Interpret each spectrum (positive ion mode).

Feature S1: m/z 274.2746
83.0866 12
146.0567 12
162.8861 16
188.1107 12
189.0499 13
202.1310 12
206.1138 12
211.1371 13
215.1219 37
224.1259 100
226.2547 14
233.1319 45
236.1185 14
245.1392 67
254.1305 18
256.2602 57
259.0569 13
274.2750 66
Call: Best ion formula, uncertain: C16H36NO2+. This scan alone may not settle the call. Some main peaks are unassigned, so the spectrum may be mixed. RT 6.3 min.

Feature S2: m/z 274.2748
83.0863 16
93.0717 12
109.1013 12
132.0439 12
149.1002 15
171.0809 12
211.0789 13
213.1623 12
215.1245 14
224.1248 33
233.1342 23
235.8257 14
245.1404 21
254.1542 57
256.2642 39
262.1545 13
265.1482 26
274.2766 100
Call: Best ion formula, uncertain: C16H36NO2+. This scan alone may not settle the call. Some main peaks are unassigned, so the spectrum may be mixed. RT 6.3 min.

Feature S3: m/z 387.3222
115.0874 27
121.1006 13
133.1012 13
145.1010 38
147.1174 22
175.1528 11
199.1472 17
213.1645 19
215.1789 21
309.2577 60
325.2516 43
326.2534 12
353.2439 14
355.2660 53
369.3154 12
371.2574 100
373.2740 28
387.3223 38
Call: Best ion formula, uncertain: C21H43N2O4+. This scan alone may not settle the call. RT 6.3 min.

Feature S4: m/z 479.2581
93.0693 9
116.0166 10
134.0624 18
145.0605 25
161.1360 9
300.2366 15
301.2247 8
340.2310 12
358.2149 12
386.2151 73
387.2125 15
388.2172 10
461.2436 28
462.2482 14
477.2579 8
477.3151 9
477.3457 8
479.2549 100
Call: [M+H-H2O]+ of C25H40N2O6S; a weak lead is LTD4, CCCCCC=CCC=CC=CC=CC(SCC(N)C(=O)NCC(=O)O)C(O)CCCC(=O)O or something close to it. This scan alone may not settle the call. RT 6.3 min.
Assigned peaks: 93.0693 C7H9+; 116.0166 C4H6NOS+; 134.0624 C5H12NOS+; 145.0605 C5H9N2O3+; 161.1360 C9H21S+; 386.2151 C23H32NO2S+ loss of C2H7NO3; 387.2125 C22H31N2O2S+ loss of C3H8O3; 479.2549 precursor
Candidates for C25H40N2O6S [M+H-H2O]+, with the chance of each: LTD4, CCCCCC=CCC=CC=CC=CC(SCC(N)C(=O)NCC(=O)O)C(O)CCCC(=O)O (51%); none of these (49%)

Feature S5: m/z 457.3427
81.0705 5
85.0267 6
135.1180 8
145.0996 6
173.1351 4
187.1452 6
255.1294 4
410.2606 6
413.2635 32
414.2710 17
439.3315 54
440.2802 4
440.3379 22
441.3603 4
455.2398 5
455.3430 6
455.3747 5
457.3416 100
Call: Precursor loses H2O to 439.3315. Low-mass fragments fit 135.1180 C10H15+, 81.0705 C6H9+. RT 6.3 min.

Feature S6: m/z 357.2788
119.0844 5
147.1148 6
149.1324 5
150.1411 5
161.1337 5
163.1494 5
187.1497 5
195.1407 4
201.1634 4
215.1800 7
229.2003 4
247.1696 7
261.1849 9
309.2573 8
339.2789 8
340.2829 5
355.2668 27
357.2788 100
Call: Composition C24H37O2+; not identified further. RT 6.3 min.
Assigned peaks: 119.0844 C9H11+; 149.1324 C11H17+; 161.1337 C12H17+; 163.1494 C12H19+; 187.1497 C14H19+; 195.1407 C12H19O2+; 201.1634 C15H21+; 215.1800 C16H23+; 247.1696 C16H23O2+; 261.1849 C17H25O2+ loss of C7H12; 309.2573 C23H33+ loss of CH4O2; 357.2788 precursor

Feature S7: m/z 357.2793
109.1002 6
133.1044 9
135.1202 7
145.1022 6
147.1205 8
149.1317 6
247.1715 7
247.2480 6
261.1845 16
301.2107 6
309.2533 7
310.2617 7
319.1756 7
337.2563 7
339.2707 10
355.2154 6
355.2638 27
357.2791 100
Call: Composition C24H37O2+; not identified further. RT 6.4 min.

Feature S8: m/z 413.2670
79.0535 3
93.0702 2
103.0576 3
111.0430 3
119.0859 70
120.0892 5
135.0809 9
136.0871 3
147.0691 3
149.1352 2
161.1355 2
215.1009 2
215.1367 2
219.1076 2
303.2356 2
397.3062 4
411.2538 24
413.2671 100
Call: [M+Na]+ of C24H38O4; a weak lead is 3a,7k-chenodeoxy-cholic-acid, CC(CCC(=O)O)C1CCC2C3C(=O)CC4CC(O)CCC4(C)C3CCC12C or something close to it. Class: Steroids and steroid derivatives. This scan alone may not settle the call. RT 6.4 min.
Assigned peaks: 119.0859 C9H11+; 135.0809 C9H11O+; 413.2671 precursor
Candidates for C24H38O4 [M+Na]+, with the chance of each: 12-Ketolithocholic acid, CC(CCC(=O)O)C1CCC2C3CCC4CC(O)CCC4(C)C3CC(=O)C12C (30%); 3a,7k-chenodeoxy-cholic-acid, CC(CCC(=O)O)C1CCC2C3C(=O)CC4CC(O)CCC4(C)C3CCC12C (22%); 7beta-Hydroxy-12-oxo-5beta-cholan-24-oic Acid, CC(CCC(=O)O)C1CCC2C3C(O)CC4CCCCC4(C)C3CC(=O)C12C (4%); CC(CCC(=O)O)C1CCC2C3CC(=O)C4CC(O)CCC4(C)C3CCC12C (3%); none of these (41%)

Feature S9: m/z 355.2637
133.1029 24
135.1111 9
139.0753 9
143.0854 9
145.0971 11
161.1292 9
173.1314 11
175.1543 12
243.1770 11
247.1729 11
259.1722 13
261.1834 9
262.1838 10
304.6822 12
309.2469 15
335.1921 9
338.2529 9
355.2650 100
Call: Best ion formula, uncertain: C24H35O2+. RT 6.4 min.

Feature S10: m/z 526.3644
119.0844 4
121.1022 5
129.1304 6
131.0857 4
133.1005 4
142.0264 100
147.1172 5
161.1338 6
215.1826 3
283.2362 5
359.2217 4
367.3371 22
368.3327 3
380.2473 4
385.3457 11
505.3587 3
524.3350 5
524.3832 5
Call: Precursor loses C2H8NO4P to 385.3457. Low-mass fragments fit 161.1338 C12H17+. RT 6.4 min.

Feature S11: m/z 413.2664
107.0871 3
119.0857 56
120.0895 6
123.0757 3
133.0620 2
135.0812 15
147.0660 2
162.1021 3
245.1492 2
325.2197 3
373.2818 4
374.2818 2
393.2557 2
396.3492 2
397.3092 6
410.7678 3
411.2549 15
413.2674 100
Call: Best ion formula, uncertain: C24H38NaO4+. This scan alone may not settle the call. RT 6.4 min.
Assigned peaks: 107.0871 C8H11+; 119.0857 C9H11+; 133.0620 C7H10NaO+; 135.0812 C9H11O+; 147.0660 C6H11O4+; 325.2197 C22H29O2+ loss of C2H9NaO2; 413.2674 precursor
Candidates for C24H38O4 [M+Na]+, with the chance of each: 12-Ketolithocholic acid, CC(CCC(=O)O)C1CCC2C3CCC4CC(O)CCC4(C)C3CC(=O)C12C (19%); Apocholic acid, CC(CCC(=O)O)C1CCC2=C3CCC4CC(O)CCC4(C)C3CC(O)C21C (14%); none of these (67%)

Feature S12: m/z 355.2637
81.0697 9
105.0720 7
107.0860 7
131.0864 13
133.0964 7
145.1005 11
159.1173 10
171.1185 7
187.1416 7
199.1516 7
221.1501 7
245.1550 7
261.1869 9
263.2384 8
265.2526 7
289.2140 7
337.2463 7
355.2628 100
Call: Best ion formula, uncertain: C24H35O2+. RT 6.5 min.
Assigned peaks: 81.0697 C6H9+; 105.0720 C8H9+; 107.0860 C8H11+; 131.0864 C10H11+; 145.1005 C11H13+; 159.1173 C12H15+; 171.1185 C13H15+; 245.1550 C16H21O2+; 261.1869 C17H25O2+ loss of C7H10; 263.2384 C18H31O+ loss of C6H4O; 355.2628 precursor

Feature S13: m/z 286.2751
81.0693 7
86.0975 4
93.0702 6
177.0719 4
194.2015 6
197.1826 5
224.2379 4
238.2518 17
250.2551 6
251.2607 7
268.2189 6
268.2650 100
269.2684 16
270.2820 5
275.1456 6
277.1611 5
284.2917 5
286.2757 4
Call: Ion C17H36NO2+, likely [M+H]+ of C17H35NO2; structure open. RT 6.5 min.
Assigned peaks: 81.0693 C6H9+; 86.0975 C5H12N+; 93.0702 C7H9+; 224.2379 C15H30N+ loss of C2H6O2; 238.2518 C16H32N+ loss of CH4O2; 250.2551 C17H32N+ loss of 2 H2O; 268.2650 C17H34NO+ loss of H2O; 286.2757 precursor

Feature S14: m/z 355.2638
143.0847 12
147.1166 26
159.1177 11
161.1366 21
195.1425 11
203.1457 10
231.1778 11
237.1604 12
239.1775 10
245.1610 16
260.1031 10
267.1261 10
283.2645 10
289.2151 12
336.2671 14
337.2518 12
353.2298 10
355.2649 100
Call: Composition C24H35O2+; not identified further. This scan alone may not settle the call. RT 6.5 min.

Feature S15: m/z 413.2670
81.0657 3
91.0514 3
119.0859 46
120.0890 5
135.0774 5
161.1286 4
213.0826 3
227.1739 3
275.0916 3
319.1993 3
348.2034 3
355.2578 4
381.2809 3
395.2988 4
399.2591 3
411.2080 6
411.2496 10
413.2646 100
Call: Best ion formula, uncertain: C24H38NaO4+. This scan alone may not settle the call. RT 6.5 min.
Assigned peaks: 119.0859 C9H11+; 135.0774 C7H12NaO+; 413.2646 precursor

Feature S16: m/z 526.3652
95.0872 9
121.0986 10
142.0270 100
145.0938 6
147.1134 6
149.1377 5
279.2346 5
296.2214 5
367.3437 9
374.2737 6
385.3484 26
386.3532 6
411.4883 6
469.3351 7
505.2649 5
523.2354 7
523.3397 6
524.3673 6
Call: Precursor loses C2H8NO4P to 385.3484. Low-mass fragments fit 95.0872 C7H11+. Formula candidates: C31H48N3O4+ 0.10. RT 6.5 min.

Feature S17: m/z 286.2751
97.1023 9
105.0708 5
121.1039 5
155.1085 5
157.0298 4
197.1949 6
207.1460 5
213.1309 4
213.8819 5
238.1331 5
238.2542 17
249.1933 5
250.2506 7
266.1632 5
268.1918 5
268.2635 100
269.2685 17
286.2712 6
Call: Ion C17H36NO2+, likely [M+H]+ of C17H35NO2; structure open. This scan alone may not settle the call. RT 6.5 min.
Assigned peaks: 97.1023 C7H13+; 105.0708 C8H9+; 155.1085 C9H15O2+; 238.2542 C16H32N+ loss of CH4O2; 268.2635 C17H34NO+ loss of H2O

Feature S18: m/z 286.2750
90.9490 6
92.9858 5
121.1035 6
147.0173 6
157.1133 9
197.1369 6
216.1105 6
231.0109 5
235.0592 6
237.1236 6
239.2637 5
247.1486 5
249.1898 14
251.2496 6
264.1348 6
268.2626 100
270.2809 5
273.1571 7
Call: Ion C17H36NO2+, likely [M+H]+ of C17H35NO2; structure open. RT 6.5 min.
Assigned peaks: 268.2626 C17H34NO+ loss of H2O

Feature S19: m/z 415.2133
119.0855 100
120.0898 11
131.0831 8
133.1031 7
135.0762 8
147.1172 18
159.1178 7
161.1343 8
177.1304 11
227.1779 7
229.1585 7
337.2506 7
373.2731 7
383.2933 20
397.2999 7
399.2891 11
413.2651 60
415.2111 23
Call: Best ion formula, uncertain: C24H31O6+. RT 6.5 min.
Assigned peaks: 119.0855 C9H11+; 133.1031 C10H13+; 147.1172 C11H15+; 159.1178 C12H15+; 161.1343 C12H17+; 229.1585 C16H21O+; 415.2111 precursor

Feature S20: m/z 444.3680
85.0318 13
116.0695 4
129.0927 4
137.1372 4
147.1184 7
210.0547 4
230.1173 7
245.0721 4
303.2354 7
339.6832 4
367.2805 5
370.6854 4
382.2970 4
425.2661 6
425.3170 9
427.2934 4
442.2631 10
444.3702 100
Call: Best ion formula, uncertain: C25H50NO5+. This scan alone may not settle the call. RT 6.5 min.

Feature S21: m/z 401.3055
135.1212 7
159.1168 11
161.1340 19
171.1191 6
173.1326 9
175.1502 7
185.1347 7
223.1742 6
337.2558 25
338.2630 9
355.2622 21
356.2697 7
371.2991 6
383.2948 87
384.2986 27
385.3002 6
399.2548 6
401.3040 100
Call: [M+H-2H2O]+ of C26H44O5; a weak lead is CCOC(=O)CCC(C)C1CCC2C3C(O)C(O)C4CC(O)CCC4(C)C3CCC12C or something close to it. RT 6.5 min.
Assigned peaks: 159.1168 C12H15+; 161.1340 C12H17+; 171.1191 C13H15+; 173.1326 C13H17+; 175.1502 C13H19+; 185.1347 C14H17+; 337.2558 C24H33O+ loss of C2H8O2; 355.2622 C24H35O2+ loss of C2H6O; 371.2991 C25H39O2+ loss of CH2O; 383.2948 C26H39O2+ loss of H2O; 401.3040 precursor
Candidates for C26H44O5 [M+H-2H2O]+, with the chance of each: CCOC(=O)CCC(C)C1CCC2C3C(O)C(O)C4CC(O)CCC4(C)C3CCC12C (40%); none of these (60%)

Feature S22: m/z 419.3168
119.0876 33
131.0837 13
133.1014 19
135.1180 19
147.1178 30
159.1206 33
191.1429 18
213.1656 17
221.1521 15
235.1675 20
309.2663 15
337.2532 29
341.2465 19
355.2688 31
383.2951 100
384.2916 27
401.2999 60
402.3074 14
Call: Ion C26H43O4+, likely [M+H]+ of C26H42O4; structure open. Class: Steroids and steroid derivatives. RT 6.5 min.
Assigned peaks: 119.0876 C9H11+; 133.1014 C10H13+; 135.1180 C10H15+; 147.1178 C11H15+; 191.1429 C13H19O+; 213.1656 C16H21+; 337.2532 C24H33O+ loss of C2H10O3; 341.2465 C23H33O2+ loss of C3H10O2; 383.2951 C26H39O2+ loss of 2 H2O

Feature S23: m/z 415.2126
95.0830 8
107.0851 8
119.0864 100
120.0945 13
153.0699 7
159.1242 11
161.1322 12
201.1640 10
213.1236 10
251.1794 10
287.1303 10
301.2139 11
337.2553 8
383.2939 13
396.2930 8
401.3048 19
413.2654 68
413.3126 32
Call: Ion C24H31O6+, likely [M+H]+ of C24H30O6; structure open. This scan alone may not settle the call. RT 6.6 min.
Assigned peaks: 107.0851 C8H11+; 119.0864 C9H11+; 153.0699 C12H9+; 161.1322 C12H17+; 201.1640 C15H21+; 251.1794 C19H23+; 287.1303 C17H19O4+

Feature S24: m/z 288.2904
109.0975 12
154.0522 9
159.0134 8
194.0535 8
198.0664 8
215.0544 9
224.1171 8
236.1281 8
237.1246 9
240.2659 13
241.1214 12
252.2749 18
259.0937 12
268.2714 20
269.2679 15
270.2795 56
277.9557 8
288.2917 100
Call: Best ion formula, uncertain: C17H38NO2+. RT 6.6 min.

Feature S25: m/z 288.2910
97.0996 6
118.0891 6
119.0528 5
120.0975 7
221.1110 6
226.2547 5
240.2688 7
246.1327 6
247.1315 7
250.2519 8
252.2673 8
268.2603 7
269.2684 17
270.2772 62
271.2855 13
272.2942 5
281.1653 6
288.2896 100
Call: Best ion formula, uncertain: C17H38NO2+. RT 6.6 min.

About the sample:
Species: Mus musculus
Acquired on: maXis
This injection: treatment: high-fat diet; material: feces; antibiotics: none; genotype: Cd8a knockout; method: reverse phase C18, ESI positive, maXis Impact HD; strain: B6; health: FVB NASH driven HCC, CD8ko; extract: ethanol-water (9:1); time: 6 months
Data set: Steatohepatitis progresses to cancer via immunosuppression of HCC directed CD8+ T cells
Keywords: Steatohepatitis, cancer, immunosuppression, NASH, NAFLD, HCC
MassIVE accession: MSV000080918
